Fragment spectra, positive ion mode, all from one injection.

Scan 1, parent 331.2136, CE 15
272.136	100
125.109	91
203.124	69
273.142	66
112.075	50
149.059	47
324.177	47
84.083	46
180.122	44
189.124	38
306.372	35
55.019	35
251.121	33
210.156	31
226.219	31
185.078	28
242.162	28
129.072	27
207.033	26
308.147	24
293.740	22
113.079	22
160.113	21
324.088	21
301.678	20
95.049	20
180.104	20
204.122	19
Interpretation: Low-mass fragments fit 55.019 C3H3O+. Eluted at 17.7 min.

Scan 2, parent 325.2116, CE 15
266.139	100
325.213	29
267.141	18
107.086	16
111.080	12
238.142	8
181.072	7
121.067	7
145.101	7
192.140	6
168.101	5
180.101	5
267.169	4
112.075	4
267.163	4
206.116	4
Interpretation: Precursor loses C3H9N to 266.139. Low-mass fragments fit 107.086 C8H11+. Formula candidates: C17H29N2O4+ (score 0.43, explains 70%). Eluted at 17.7 min.

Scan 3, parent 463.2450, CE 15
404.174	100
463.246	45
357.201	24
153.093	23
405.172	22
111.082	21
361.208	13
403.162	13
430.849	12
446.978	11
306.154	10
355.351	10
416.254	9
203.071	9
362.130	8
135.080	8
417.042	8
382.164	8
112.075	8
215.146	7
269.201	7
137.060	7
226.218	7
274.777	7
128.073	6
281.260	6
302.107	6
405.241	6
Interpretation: Precursor loses C3H9N to 404.174. Low-mass fragments fit 111.082 C7H11O+. Eluted at 17.8 min.

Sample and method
Acquired on: Waters SYNAPT G2-S
